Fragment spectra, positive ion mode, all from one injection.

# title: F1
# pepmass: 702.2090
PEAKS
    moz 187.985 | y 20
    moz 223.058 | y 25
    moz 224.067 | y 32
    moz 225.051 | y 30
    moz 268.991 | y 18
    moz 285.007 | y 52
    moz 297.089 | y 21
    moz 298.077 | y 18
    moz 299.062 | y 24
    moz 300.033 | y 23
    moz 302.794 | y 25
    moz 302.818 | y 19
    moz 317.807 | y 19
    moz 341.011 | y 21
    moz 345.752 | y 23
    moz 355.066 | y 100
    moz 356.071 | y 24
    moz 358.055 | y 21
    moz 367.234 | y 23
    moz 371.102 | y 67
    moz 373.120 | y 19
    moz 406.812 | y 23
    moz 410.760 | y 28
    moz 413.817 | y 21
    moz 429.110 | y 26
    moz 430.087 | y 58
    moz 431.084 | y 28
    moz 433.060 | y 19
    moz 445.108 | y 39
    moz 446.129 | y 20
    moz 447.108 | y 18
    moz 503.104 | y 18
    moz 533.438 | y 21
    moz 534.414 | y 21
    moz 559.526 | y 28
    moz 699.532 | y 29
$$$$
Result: Reads as siloxane background ion. This scan alone may not settle the call. Confidence 0.91. tR 6.1 min.

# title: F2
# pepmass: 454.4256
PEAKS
    moz 138.128 | y 13 | assignment C9H16N+
    moz 139.134 | y 3
    moz 166.098 | y 3
    moz 166.121 | y 20 | assignment C10H16NO+
    moz 167.122 | y 7
    moz 169.195 | y 4 | assignment C12H25+
    moz 184.130 | y 25 | assignment C10H18NO2+
    moz 185.135 | y 4
    moz 198.113 | y 4
    moz 219.204 | y 4
    moz 249.135 | y 3
    moz 254.822 | y 3
    moz 270.312 | y 28 | assignment C18H40N+
    moz 284.814 | y 5
    moz 290.834 | y 3
    moz 302.820 | y 3
    moz 353.356 | y 3
    moz 393.343 | y 4
    moz 408.423 | y 7
    moz 410.417 | y 3
    moz 413.294 | y 5
    moz 425.188 | y 3
    moz 433.026 | y 3
    moz 436.415 | y 100 | assignment C28H54NO2+
    moz 436.517 | y 4
    moz 437.332 | y 4
    moz 437.417 | y 25
    moz 454.428 | y 46 | assignment precursor
$$$$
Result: [M+H]+ of C28H55NO3; a weak lead is 10-(octadecylamino)-10-oxodecanoic acid, CCCCCCCCCCCCCCCCCCNC(=O)CCCCCCCCC(=O)O or something close to it. Class: Fatty Acyls. Confidence 0.63. tR 5.9 min.
Candidates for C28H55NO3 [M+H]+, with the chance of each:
- 10-(octadecylamino)-10-oxodecanoic acid, CCCCCCCCCCCCCCCCCCNC(=O)CCCCCCCCC(=O)O (63%)
- not listed (37%)

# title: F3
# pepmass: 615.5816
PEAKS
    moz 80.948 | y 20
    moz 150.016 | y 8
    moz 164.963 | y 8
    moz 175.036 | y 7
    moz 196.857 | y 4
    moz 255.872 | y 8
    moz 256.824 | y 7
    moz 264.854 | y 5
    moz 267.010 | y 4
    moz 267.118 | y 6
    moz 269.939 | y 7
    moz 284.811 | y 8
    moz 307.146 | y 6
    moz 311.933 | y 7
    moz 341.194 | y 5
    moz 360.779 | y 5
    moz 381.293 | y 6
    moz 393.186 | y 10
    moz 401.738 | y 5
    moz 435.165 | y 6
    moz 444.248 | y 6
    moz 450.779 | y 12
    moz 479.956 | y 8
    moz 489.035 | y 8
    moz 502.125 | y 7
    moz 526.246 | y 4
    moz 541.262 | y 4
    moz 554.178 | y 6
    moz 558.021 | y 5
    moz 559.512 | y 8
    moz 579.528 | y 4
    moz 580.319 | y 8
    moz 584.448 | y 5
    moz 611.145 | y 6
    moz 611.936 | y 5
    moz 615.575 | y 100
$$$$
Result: The ion is C38H76N2NaO2+. This ion alone may not settle the call. tR 6.3 min.

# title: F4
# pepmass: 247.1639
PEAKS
    moz 80.947 | y 3
    moz 124.086 | y 100 | assignment C6H10N3+
    moz 125.088 | y 8
    moz 130.995 | y 5
    moz 165.109 | y 3
    moz 166.114 | y 4
    moz 194.130 | y 4
    moz 194.979 | y 3
    moz 206.137 | y 3
    moz 247.167 | y 15 | assignment precursor
$$$$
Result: The ion is C12H19N6+. This scan alone may not settle the call. Confidence 0.93. tR 5.8 min.

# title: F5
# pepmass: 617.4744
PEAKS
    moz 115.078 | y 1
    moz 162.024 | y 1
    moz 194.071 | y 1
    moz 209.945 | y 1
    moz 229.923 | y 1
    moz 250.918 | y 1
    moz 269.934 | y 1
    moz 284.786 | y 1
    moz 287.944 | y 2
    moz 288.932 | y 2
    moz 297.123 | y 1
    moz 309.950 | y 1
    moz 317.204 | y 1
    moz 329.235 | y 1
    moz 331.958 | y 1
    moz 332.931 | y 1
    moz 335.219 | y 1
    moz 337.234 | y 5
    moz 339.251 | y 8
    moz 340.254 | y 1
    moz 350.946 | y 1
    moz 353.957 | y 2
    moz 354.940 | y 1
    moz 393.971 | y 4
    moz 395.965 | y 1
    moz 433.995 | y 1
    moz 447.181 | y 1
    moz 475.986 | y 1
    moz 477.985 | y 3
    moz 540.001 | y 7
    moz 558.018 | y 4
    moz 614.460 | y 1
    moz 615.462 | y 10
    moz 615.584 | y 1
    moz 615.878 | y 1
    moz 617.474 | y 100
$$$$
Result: Tentative composition C36H66NaO6+. This scan alone may not settle the call. tR 5.8 min.

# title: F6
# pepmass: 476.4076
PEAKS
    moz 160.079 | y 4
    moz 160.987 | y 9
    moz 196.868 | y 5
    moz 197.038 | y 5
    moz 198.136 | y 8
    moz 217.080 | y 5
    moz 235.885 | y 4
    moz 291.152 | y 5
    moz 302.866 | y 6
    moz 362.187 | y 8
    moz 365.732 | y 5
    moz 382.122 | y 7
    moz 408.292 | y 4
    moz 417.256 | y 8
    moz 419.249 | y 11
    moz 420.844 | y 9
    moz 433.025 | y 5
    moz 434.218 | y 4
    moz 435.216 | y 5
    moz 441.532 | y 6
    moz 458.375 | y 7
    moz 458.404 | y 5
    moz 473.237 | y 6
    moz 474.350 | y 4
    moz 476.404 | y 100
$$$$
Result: Tentative composition C28H55NNaO3+. This ion alone may not settle the call. tR 5.9 min.

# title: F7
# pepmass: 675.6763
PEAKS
    moz 135.120 | y 5
    moz 144.183 | y 6
    moz 146.913 | y 4
    moz 209.189 | y 4 | assignment C14H25O+
    moz 221.229 | y 7
    moz 225.878 | y 5
    moz 233.178 | y 6
    moz 284.814 | y 4
    moz 302.209 | y 5
    moz 316.762 | y 4
    moz 321.314 | y 17 | assignment C22H41O+
    moz 322.309 | y 8 | assignment C21H40NO+
    moz 338.343 | y 100 | assignment C22H44NO+
    moz 339.345 | y 26
    moz 343.211 | y 6
    moz 361.225 | y 5
    moz 362.239 | y 6
    moz 396.260 | y 5
    moz 399.922 | y 6
    moz 417.932 | y 4
    moz 425.220 | y 5
    moz 425.718 | y 5
    moz 437.713 | y 5
    moz 453.021 | y 5
    moz 457.064 | y 5
    moz 460.677 | y 4
    moz 491.856 | y 4
    moz 537.285 | y 6
    moz 551.473 | y 4
    moz 615.378 | y 4
    moz 615.433 | y 4
    moz 616.162 | y 5
    moz 641.473 | y 15
    moz 642.479 | y 7
    moz 645.323 | y 4
    moz 673.501 | y 7
$$$$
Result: The ion is C44H87N2O2+. This scan alone may not settle the call. Confidence 0.95. tR 5.9 min.

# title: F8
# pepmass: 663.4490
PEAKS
    moz 161.017 | y 9
    moz 181.080 | y 9
    moz 207.062 | y 7
    moz 208.885 | y 12
    moz 223.882 | y 14
    moz 244.057 | y 8
    moz 264.271 | y 10
    moz 295.176 | y 9
    moz 295.219 | y 10
    moz 311.288 | y 9
    moz 359.818 | y 8
    moz 392.844 | y 13
    moz 439.203 | y 24 | assignment C26H32O4P+
    moz 441.720 | y 10
    moz 467.017 | y 11
    moz 467.298 | y 9
    moz 481.249 | y 13 | assignment C29H38O4P+
    moz 489.355 | y 12
    moz 490.828 | y 9
    moz 492.754 | y 9
    moz 495.267 | y 66 | assignment C30H40O4P+
    moz 496.265 | y 11
    moz 551.329 | y 75 | assignment C34H48O4P+
    moz 552.327 | y 44
    moz 553.338 | y 16 | assignment C34H50O4P+
    moz 607.390 | y 96 | assignment C38H56O4P+
    moz 608.399 | y 14
    moz 608.450 | y 13
    moz 609.404 | y 13 | assignment C38H58O4P+
    moz 640.950 | y 9
    moz 659.852 | y 12
    moz 660.578 | y 9
    moz 661.183 | y 11
    moz 661.361 | y 15
    moz 661.455 | y 25
    moz 663.450 | y 100 | assignment precursor
$$$$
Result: Tentative composition C42H64O4P+. Confidence 0.80. tR 6.3 min.
Candidates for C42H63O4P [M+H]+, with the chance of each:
- Tris(2,4-di-tert-butylphenyl)phosphate, CC(C)(C)c1ccc(OP(=O)(Oc2ccc(C(C)(C)C)cc2C(C)(C)C)Oc2ccc(C(C)(C)C)cc2C(C)(C)C)c(C(C)(C)C)c1 (14%)
- tris(2,6-ditert-butylphenyl) phosphate, CC(C)(C)c1cccc(C(C)(C)C)c1OP(=O)(Oc1c(C(C)(C)C)cccc1C(C)(C)C)Oc1c(C(C)(C)C)cccc1C(C)(C)C (4%)
- not listed (82%)

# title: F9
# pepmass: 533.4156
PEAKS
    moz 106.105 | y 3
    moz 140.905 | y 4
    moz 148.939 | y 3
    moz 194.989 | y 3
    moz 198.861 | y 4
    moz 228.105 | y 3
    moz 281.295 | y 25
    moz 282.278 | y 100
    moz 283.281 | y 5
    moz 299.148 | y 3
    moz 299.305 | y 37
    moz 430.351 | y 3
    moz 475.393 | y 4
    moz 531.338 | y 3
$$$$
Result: Candidate ion formulas, none certain: C28H57N2O7+, score 0.12. tR 6.1 min.

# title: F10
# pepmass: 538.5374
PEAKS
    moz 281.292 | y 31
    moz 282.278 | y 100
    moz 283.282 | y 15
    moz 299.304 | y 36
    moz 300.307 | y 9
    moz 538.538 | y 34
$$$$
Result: [M+H]+ of C34H68N2O2; a weak lead is N-[2-(hexadecanoylamino)ethyl]hexadecanamide, CCCCCCCCCCCCCCCC(=O)NCCNC(=O)CCCCCCCCCCCCCCC or something close to it. Class: Fatty Acyls. What was isolated is the M+1 isotope of that ion. Confidence 0.62. tR 6.2 min.

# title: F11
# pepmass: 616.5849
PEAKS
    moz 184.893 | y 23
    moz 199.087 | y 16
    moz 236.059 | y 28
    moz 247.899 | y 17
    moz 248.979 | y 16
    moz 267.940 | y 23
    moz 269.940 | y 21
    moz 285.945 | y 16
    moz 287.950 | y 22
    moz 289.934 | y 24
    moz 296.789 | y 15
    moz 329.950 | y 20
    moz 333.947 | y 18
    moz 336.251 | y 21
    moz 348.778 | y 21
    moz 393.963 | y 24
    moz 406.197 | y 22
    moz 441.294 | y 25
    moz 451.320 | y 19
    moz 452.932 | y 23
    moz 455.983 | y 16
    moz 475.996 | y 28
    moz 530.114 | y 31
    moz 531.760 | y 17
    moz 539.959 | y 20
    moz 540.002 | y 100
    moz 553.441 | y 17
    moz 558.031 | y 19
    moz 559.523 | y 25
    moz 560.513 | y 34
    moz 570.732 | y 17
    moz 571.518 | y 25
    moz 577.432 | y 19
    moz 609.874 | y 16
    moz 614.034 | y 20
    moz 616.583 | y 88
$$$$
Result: Precursor loses C2H7N to 571.518, C4H8 to 560.513. tR 6.2 min.

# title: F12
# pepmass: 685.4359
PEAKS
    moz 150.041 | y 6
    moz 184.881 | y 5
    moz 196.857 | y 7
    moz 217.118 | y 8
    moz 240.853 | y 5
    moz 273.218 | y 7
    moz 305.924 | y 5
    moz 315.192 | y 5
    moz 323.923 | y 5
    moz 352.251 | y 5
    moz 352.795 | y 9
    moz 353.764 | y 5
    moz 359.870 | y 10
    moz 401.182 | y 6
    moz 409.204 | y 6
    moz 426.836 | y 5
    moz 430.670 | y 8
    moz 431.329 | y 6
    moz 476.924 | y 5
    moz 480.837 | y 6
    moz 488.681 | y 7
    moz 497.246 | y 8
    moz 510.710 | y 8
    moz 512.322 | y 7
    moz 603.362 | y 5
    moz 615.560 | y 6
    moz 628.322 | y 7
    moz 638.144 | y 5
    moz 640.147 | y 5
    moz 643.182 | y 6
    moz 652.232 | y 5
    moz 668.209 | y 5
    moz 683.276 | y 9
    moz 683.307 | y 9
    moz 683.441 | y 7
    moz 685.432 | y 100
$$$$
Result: The ion is C42H63NaO4P+. This ion alone may not settle the call. tR 6.3 min.

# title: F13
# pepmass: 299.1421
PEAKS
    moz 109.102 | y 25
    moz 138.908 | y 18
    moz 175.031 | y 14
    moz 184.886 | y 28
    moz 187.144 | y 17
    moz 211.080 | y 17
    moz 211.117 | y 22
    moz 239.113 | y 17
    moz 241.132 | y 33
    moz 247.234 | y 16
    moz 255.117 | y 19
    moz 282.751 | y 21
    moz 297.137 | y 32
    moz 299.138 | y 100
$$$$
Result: Tentative composition C17H19N2O3+. This scan alone may not settle the call. tR 5.8 min.

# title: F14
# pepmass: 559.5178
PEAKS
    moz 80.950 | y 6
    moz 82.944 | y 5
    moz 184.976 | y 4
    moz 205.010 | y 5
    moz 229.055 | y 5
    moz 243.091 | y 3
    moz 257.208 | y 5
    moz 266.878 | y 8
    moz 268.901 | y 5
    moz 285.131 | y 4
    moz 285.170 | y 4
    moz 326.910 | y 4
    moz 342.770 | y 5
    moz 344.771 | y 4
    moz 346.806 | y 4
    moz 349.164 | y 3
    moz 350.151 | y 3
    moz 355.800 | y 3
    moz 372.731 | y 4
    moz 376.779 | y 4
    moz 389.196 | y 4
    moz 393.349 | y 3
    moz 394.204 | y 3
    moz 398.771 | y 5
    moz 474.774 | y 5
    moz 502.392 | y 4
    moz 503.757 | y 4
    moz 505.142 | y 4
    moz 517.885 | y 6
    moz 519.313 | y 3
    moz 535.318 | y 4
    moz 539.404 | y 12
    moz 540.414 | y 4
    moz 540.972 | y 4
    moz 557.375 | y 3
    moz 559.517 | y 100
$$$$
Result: Tentative composition C34H68N2NaO2+. This ion alone may not settle the call. tR 6.0 min.

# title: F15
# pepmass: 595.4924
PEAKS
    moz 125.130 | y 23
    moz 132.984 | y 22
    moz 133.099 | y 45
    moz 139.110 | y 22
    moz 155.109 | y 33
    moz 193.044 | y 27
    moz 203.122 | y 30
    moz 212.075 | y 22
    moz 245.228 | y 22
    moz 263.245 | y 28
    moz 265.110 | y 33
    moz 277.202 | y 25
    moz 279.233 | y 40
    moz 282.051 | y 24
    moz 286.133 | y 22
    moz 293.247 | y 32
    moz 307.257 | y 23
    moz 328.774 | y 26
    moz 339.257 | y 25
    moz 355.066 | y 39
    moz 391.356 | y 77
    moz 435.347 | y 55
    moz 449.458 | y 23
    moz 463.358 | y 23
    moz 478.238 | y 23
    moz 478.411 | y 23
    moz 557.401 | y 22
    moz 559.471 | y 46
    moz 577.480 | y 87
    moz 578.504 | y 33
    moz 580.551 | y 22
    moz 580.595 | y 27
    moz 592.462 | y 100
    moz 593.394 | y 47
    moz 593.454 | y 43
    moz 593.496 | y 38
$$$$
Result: Tentative composition C36H67O6+. tR 5.8 min.

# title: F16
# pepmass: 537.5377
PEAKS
    moz 80.951 | y 6
    moz 90.974 | y 8
    moz 177.110 | y 8
    moz 180.998 | y 6
    moz 184.883 | y 11
    moz 279.146 | y 6
    moz 281.267 | y 6
    moz 281.298 | y 12
    moz 282.278 | y 100 | assignment C18H36NO+
    moz 282.799 | y 5
    moz 287.904 | y 6
    moz 299.246 | y 6
    moz 299.303 | y 80 | assignment C18H39N2O+
    moz 315.168 | y 6
    moz 315.827 | y 6
    moz 317.204 | y 6
    moz 353.198 | y 6
    moz 363.787 | y 7
    moz 395.234 | y 6
    moz 417.722 | y 6
    moz 424.038 | y 7
    moz 441.293 | y 6
    moz 453.790 | y 7
    moz 454.782 | y 8
    moz 463.411 | y 6
    moz 466.781 | y 6
    moz 472.791 | y 6
    moz 489.800 | y 12
    moz 500.368 | y 8
    moz 507.285 | y 6
    moz 515.319 | y 6
    moz 535.075 | y 7
    moz 535.212 | y 8
    moz 535.326 | y 8
    moz 535.429 | y 11
    moz 537.535 | y 96 | assignment precursor
$$$$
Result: Tentative composition C34H69N2O2+. Confidence 0.58. tR 6.0 min.
Candidates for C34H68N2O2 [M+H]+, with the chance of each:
- N-[2-(hexadecanoylamino)ethyl]hexadecanamide, CCCCCCCCCCCCCCCC(=O)NCCNC(=O)CCCCCCCCCCCCCCC (39%)
- not listed (61%)

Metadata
Organism or sample type: Homo sapiens
Acquired on: maXis
Preparation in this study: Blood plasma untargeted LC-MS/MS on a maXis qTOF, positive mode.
Method: LC-MS/MS positive mode maXis
Time: 120 min after dosing
Material: blood plasma
Treatment: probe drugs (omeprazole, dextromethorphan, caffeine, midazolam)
Clinical group: before antibiotics
Title: INN - Drug Metabolism Blood
Tags: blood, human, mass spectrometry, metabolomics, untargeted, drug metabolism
